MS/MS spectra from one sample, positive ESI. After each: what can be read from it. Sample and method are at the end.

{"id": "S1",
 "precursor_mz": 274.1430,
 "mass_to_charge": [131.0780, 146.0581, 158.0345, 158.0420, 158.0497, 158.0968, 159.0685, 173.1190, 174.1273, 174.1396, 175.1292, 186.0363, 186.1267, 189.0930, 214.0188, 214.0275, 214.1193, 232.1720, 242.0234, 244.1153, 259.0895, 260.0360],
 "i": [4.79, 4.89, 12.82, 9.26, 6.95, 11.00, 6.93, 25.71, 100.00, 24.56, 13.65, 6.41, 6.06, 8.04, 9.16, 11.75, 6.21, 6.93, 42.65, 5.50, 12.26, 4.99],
 "label": ["", "", "", "", "", "C11H12N+", "", "", "C12H16N+", "", "", "", "C13H16N+ loss of C3H4O3", "", "", "", "", "", "", "", "", ""]}
Annotation: Tentative composition C16H20NO3+. Elutes at 282 s.

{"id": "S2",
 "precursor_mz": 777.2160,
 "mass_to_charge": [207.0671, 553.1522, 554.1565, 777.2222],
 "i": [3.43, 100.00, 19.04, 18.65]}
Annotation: Tentatively COc1cc(C=CC(=O)OC2OC(COC3OC(CO)C(O)C(O)C3O)C(OC(=O)C=Cc3cc(OC)c(O)c(OC)c3)C(O)C2O)cc(OC)c1O or a related isomer (C34H42O19, [M+Na]+). Class: Cinnamic acids and derivatives. Elutes at 275 s.
Ranked candidates for C34H42O19 [M+Na]+: 1,2-Disinapoylgentiobiose, COc1cc(C=CC(=O)OC2OC(COC3OC(CO)C(O)C(O)C3O)C(O)C(O)C2OC(=O)C=Cc2cc(OC)c(O)c(OC)c2)cc(OC)c1O 0.21 | Sibiricose A4, COc1cc(C=CC(=O)OC2C(CO)OC(OC3(CO)OC(CO)C(O)C3OC(=O)C=Cc3cc(OC)c(O)c(OC)c3)C(O)C2O)cc(OC)c1O 0.07 | COc1cc(C=CC(=O)OCC2OC(OCC3OC(OC(=O)C=Cc4cc(OC)c(O)c(OC)c4)C(O)C(O)C3O)C(O)C(O)C2O)cc(OC)c1O 0.06 | COc1cc(C=CC(=O)OC2OC(COC3OC(CO)C(O)C(O)C3O)C(OC(=O)C=Cc3cc(OC)c(O)c(OC)c3)C(O)C2O)cc(OC)c1O 0.04 | 3',6-Disinapoylsucrose, COc1cc(C=CC(=O)OCC2OC(OC3(CO)OC(CO)C(O)C3OC(=O)C=Cc3cc(OC)c(O)c(OC)c3)C(O)C(O)C2O)cc(OC)c1O 0.04 | something else 0.58

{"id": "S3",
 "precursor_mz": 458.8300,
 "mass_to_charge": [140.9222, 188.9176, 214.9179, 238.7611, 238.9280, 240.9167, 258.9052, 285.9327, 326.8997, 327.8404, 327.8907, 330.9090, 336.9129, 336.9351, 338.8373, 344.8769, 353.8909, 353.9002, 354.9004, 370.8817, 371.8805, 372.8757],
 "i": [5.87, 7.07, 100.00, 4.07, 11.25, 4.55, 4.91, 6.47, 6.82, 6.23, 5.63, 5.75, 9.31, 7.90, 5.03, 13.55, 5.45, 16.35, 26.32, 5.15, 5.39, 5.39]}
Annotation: Reads as inorganic or metal-containing ion. Elutes at 23 s.

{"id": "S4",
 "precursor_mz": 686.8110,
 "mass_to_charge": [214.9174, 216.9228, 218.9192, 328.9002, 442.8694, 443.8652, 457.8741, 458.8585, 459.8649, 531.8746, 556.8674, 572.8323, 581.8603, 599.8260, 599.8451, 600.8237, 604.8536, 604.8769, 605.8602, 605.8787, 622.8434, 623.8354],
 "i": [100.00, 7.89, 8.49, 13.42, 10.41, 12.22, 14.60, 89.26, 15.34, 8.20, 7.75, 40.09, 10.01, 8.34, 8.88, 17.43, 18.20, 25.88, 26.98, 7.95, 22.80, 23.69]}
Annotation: Reads as inorganic or metal-containing ion. Elutes at 23 s.

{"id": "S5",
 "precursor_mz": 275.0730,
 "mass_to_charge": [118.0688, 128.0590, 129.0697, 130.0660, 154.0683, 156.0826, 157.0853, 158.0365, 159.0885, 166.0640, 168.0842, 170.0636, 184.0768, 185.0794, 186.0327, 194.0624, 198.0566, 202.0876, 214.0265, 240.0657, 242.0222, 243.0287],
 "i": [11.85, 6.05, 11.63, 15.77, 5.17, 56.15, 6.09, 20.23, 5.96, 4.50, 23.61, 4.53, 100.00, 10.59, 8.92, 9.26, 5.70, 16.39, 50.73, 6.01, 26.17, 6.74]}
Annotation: Likely calcium adduct ion: CaC12H15N2O3+. Elutes at 202 s.

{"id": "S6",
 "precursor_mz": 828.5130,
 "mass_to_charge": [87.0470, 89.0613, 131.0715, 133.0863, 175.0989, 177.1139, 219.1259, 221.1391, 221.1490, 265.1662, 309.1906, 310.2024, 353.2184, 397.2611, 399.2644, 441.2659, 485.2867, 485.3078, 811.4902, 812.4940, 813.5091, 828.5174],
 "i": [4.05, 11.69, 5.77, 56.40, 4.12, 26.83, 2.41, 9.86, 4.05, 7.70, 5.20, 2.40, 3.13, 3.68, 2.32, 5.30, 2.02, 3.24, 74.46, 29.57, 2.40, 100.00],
 "label": ["", "", "C6H11O3+", "C6H13O3+", "", "", "", "C10H21O5+", "", "C12H25O6+", "C14H29O7+", "", "C16H33O8+", "", "", "", "", "", "C36H75O19+ loss of NH3", "", "", "C36H78NO19+ (precursor)"]}
Annotation: Tentative composition C36H78NO19+. Class: Organooxygen compounds. Elutes at 309 s.

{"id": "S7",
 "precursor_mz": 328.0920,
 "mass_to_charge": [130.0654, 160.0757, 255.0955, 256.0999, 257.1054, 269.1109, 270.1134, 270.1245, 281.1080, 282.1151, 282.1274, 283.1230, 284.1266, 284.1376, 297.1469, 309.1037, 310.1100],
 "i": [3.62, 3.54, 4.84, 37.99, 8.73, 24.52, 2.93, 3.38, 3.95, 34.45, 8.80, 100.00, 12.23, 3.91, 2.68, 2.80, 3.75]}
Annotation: Reads as metal adduct ion. Elutes at 359 s.

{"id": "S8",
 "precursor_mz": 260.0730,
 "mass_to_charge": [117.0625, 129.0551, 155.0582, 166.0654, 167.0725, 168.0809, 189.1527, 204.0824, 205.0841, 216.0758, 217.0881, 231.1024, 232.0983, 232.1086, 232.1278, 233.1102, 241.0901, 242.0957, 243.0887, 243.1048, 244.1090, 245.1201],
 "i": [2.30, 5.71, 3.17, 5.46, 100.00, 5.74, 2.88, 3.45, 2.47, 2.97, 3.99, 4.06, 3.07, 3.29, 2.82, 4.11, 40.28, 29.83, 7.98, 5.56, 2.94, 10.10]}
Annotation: Likely calcium adduct ion: CaC14H15NNa+. Elutes at 464 s.

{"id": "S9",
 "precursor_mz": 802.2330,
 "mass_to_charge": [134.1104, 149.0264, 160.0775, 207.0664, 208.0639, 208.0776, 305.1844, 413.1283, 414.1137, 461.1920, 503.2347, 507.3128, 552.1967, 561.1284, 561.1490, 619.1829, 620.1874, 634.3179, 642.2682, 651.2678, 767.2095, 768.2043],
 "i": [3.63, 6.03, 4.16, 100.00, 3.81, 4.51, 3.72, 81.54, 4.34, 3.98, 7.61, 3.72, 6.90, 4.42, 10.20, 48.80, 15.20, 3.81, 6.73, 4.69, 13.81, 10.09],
 "label": ["", "", "", "C11H11O4+", "", "C14H10NO+", "", "C15H25O13+", "C28H16NO3+", "", "C38H31O+", "", "", "C26H25O14+", "", "C33H31O12+", "", "", "", "", "", ""]}
Annotation: Likely formula C41H36O16 ([M+NH4]+, ion C41H40NO16+). Class: Carboxylic acids and derivatives. Elutes at 549 s.

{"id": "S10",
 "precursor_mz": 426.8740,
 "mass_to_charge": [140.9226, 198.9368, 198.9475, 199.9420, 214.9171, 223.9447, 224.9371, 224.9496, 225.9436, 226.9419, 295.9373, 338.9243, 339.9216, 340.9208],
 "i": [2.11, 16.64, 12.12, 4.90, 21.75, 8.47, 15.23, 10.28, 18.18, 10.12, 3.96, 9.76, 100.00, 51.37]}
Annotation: Reads as inorganic or metal-containing ion. Elutes at 23 s.

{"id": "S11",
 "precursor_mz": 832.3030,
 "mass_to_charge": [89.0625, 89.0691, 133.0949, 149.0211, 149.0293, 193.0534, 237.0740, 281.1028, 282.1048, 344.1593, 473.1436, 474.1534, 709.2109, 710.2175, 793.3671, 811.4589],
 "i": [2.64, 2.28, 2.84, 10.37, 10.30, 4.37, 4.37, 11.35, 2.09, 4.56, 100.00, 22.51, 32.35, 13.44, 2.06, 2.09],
 "label": ["", "", "", "", "", "", "C12H13O5+", "C14H17O6+", "", "", "C24H25O10+", "C27H24NO7+", "", "", "", ""]}
Annotation: Tentative composition C40H50NO18+. Elutes at 432 s.

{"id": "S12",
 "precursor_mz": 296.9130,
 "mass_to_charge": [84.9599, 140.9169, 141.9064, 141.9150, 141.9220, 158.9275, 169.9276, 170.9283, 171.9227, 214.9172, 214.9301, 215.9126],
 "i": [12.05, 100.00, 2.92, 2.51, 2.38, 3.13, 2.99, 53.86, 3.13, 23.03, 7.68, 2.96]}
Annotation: Reads as inorganic or metal-containing ion. Elutes at 24 s.

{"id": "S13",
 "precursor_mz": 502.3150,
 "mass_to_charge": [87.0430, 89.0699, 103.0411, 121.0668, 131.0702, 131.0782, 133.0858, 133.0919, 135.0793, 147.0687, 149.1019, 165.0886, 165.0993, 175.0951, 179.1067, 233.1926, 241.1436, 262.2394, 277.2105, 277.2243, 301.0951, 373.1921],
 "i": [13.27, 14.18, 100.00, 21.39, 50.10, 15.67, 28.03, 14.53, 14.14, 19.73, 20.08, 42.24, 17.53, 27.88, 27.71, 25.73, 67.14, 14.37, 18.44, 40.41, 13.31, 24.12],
 "label": ["C4H7O2+", "", "", "", "C6H11O3+", "", "", "", "C9H11O+", "", "", "", "", "C8H15O4+", "C11H15O2+", "", "C13H21O4+", "C14H32NO3+", "", "", "", ""]}
Annotation: Tentative composition C29H44NO6+. This spectrum alone may not be enough to confirm it. Elutes at 573 s.

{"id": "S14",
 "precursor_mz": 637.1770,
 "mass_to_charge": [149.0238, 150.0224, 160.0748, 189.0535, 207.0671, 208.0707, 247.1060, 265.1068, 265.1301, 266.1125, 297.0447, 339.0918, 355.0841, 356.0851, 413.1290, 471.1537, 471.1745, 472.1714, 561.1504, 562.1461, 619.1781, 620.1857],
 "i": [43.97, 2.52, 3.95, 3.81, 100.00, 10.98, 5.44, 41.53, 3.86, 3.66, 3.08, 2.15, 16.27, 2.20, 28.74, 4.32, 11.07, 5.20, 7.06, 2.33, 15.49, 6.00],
 "label": ["C8H5O3+", "", "", "", "C11H11O4+", "", "", "C14H17O5+", "", "", "", "", "", "", "C15H25O13+", "C21H27O12+", "", "", "C23H29O16+ loss of C6H4", "", "", ""]}
Annotation: Tentative composition C29H33O16+. Elutes at 504 s.

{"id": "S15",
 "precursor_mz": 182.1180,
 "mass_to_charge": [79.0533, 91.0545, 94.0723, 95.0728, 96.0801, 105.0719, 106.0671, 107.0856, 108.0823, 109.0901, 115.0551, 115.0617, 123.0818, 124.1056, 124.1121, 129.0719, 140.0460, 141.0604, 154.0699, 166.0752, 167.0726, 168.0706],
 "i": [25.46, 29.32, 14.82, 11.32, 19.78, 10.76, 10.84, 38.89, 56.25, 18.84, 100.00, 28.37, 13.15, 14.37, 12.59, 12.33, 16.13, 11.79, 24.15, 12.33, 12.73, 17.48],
 "label": ["C6H7+", "C7H7+ loss of C3H9NO2", "", "", "C6H10N+ loss of C4H6O2", "", "", "C8H11+ loss of C2H5NO2", "C7H10N+ loss of C3H6O2", "", "C9H7+ loss of CH9NO2", "", "C8H11O+ loss of C2H5NO", "", "C8H14N+ loss of C2H2O2", "", "", "", "", "", "", ""]}
Annotation: Tentative composition C10H16NO2+. Elutes at 189 s.

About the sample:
Source given for the study: cover crops
Preparation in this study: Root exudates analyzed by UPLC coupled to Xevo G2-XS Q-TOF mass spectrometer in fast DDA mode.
Material: root exudate
Project: CoverCrop RootExudates LCMS/MS DDA
